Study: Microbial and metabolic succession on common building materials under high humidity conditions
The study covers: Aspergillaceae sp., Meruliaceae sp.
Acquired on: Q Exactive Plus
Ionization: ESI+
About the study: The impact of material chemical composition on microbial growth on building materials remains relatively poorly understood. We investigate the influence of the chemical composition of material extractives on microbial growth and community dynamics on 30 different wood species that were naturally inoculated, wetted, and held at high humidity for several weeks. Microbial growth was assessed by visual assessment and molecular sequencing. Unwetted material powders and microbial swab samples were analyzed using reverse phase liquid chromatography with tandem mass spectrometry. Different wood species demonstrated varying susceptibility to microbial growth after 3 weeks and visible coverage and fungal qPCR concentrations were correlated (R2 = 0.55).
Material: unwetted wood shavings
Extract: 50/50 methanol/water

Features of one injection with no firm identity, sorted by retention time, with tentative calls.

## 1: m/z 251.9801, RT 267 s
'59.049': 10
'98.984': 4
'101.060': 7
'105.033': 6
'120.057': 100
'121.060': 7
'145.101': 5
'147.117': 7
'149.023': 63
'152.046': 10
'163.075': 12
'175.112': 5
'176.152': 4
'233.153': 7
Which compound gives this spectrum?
Unassigned.

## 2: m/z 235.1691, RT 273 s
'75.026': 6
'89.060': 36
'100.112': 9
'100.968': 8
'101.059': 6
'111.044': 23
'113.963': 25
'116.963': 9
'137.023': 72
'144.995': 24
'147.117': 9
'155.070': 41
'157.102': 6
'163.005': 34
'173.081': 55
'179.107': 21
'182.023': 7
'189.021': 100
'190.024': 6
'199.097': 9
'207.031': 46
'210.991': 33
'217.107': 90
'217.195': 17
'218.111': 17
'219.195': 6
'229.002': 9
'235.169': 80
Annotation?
Tentative composition C15H23O2+. Some main peaks are unassigned, so the spectrum may be mixed.

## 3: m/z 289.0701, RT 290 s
'53.052': 5
'66.922': 6
'69.070': 8
'91.054': 12 C7H7+ loss of C8H6O6
'98.984': 8
'107.049': 14 C7H7O+ loss of C8H6O5
'114.946': 8
'119.085': 85
'120.088': 12
'121.065': 9 C8H9O+ loss of C7H4O5
'123.044': 16 C7H7O2+ loss of C8H6O4
'135.044': 43 C8H7O2+ loss of C7H6O4
'139.039': 34 C7H7O3+ loss of C8H6O3
'151.038': 10 C8H7O3+ loss of C7H6O3
'163.038': 8 C9H7O3+ loss of C6H6O3
'174.902': 6
'187.076': 9 C12H11O2+ loss of C3H2O4
'195.068': 7
'202.893': 8
'203.994': 9
'225.954': 51
'245.044': 100 C13H9O5+ loss of C2H4O
'248.972': 16
Best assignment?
The ion is C15H13O6+.
Possible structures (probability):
- 0.22 Epigallocatechin, Oc1cc(O)c2c(c1)OC(c1cc(O)c(O)c(O)c1)C(O)C2 as [M+H-H2O]+
- 0.07 Dothideoisoflavanone, O=C1c2c(O)cc(O)cc2OCC1(O)c1ccc(O)cc1 as [M+H]+
- 0.05 3',4',5,7-Tetrahydroxyisoflavanone, O=C1c2c(O)cc(O)cc2OCC1c1ccc(O)c(O)c1 as [M+H]+
- 0.66 not listed

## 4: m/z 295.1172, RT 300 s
'97.065': 31 C6H9O+ loss of C9H10O5
'107.085': 5 C8H11+ loss of C7H8O6
'115.039': 27 C5H7O3+ loss of C10H12O3
'121.064': 13 C8H9O+ loss of C7H10O5
'129.018': 19 C5H5O4+ loss of C10H14O2
'131.085': 14 C10H11+ loss of C5H8O6
'133.065': 6 C9H9O+ loss of C6H10O5
'135.080': 6 C9H11O+ loss of C6H8O5
'137.060': 17 C8H9O2+ loss of C7H10O4
'139.075': 42 C8H11O2+ loss of C7H8O4
'145.101': 7 C11H13+ loss of C4H6O6
'147.080': 17 C10H11O+ loss of C5H8O5
'149.023': 5 C8H5O3+ loss of C7H14O3
'149.096': 17 C10H13O+ loss of C5H6O5
'157.049': 100 C7H9O4+ loss of C8H10O2
'159.081': 16 C11H11O+ loss of C4H8O5
'159.117': 19 C12H15+ loss of C3H4O6
'163.075': 5 C10H11O2+ loss of C5H8O4
'173.096': 18 C12H13O+ loss of C3H6O5
'175.075': 49 C11H11O2+ loss of C4H8O4
'177.091': 6 C11H13O2+ loss of C4H6O4
'187.112': 27 C13H15O+ loss of C2H4O5
'191.107': 16 C12H15O2+ loss of C3H4O4
'203.070': 27 C12H11O3+ loss of C3H8O3
'213.091': 5 C14H13O2+ loss of CH6O4
'215.107': 26
'231.102': 7 C14H15O3+ loss of CH2O2 + H2O
'233.117': 5 C14H17O3+ loss of CH2O3
Which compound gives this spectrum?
Ion C15H19O6+, likely [M+H]+ of C15H18O6; structure open.

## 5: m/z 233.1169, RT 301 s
'57.070': 5 C4H9+ loss of C10H8O3
'83.049': 5 C5H7O+ loss of C9H10O2
'97.064': 25 C6H9O+ loss of C8H8O2
'100.112': 5
'111.044': 27 C6H7O2+ loss of C8H10O
'117.971': 5
'135.080': 4 C9H11O+ loss of C5H6O2
'137.059': 19 C8H9O2+ loss of C6H8O
'139.075': 13 C8H11O2+ loss of C6H6O
'149.096': 5 C10H13O+ loss of C4H4O2
'155.070': 42 C8H11O3+ loss of C6H6
'159.117': 11 C12H15+ loss of C2H2O3
'173.081': 57
'173.096': 11 C12H13O+ loss of C2H4O2
'187.111': 19 C13H15O+ loss of CH2O2
'191.107': 5 C12H15O2+ loss of C2H2O
'194.940': 6
'199.097': 6
'209.960': 4
'215.107': 15 C14H15O2+ loss of H2O
'217.107': 100
'233.117': 24 precursor
Best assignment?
Tentative composition C14H17O3+. This spectrum alone may not be enough to confirm it.

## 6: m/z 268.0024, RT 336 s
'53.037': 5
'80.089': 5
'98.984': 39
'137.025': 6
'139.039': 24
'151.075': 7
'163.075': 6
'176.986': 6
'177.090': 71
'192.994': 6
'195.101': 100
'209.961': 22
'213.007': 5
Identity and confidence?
Unassigned.

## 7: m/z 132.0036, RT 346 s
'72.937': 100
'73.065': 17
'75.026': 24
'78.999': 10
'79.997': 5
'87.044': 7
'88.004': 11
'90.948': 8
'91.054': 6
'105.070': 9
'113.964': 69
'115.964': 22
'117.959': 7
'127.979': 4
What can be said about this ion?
No confident match or formula.

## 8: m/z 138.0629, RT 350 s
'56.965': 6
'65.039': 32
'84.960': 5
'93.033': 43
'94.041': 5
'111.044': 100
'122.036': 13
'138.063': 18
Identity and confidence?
Tentative composition C8H9O2+. The selected precursor is its M+1 isotope peak.

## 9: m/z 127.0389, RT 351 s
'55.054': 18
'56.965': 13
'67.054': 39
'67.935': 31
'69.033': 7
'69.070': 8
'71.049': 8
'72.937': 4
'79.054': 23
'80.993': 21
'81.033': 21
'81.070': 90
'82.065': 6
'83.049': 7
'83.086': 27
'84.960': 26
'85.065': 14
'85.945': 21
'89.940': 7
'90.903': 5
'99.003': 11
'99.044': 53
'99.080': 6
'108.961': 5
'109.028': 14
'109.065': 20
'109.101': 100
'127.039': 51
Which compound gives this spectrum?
Tentative composition C6H7O3+. Some main peaks are unassigned, so the spectrum may be mixed.

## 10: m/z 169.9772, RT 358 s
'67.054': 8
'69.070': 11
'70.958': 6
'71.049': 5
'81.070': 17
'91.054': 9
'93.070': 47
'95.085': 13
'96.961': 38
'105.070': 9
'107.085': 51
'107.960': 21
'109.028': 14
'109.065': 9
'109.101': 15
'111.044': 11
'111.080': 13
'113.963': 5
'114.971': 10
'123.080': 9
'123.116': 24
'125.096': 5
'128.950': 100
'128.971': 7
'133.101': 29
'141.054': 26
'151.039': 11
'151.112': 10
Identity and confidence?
Likely iron adduct ion: FeC4H6N2O2+. A better scan would help confirm this.

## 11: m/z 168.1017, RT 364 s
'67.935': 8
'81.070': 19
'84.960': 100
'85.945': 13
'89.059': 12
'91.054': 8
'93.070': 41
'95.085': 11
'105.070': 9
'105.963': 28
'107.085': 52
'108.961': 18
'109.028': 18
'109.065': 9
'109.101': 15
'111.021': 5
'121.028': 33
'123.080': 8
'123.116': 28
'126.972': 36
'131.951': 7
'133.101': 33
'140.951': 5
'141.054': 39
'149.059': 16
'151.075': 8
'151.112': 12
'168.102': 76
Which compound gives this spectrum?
The ion is C9H14NO2+. Some main peaks are unassigned, so the spectrum may be mixed.

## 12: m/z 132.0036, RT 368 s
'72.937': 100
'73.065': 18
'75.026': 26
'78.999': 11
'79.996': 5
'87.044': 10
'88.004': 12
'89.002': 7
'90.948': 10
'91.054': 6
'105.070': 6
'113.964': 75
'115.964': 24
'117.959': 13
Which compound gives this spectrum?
Not annotated.

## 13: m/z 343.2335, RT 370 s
'75.026': 10
'105.033': 10 C7H5O+
'163.075': 11 C10H11O2+ loss of C6H20N4O2
'168.102': 100 C9H14NO2+ loss of C7H17N3O2
'327.078': 4
What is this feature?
Tentative composition C16H31N4O4+.

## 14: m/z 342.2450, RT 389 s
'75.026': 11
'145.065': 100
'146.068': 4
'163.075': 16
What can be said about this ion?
Formula candidates: C19H36NO2S+, score 0.76. If right, neutral C19H35NO2S, [M+H]+. If C19H36NO2S+: fragment formulas: 163.075 C10H11O2+, 145.065 C10H9O+, 75.026 C3H7S+.

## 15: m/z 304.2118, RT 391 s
'55.032': 4
'69.070': 100 C5H9+
'71.049': 4 C4H7O+
'75.026': 7
'111.117': 100 C8H15+ loss of C7H15NO5
'137.060': 50 C8H9O2+ loss of C7H21NO3
'139.039': 5 C7H7O3+ loss of C8H23NO2
'171.099': 8
'190.872': 9
'220.988': 5
'235.871': 11
'239.971': 11
'262.985': 6
'286.219': 47
What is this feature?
Tentative composition C15H30NO5+. This spectrum alone may not be enough to confirm it.
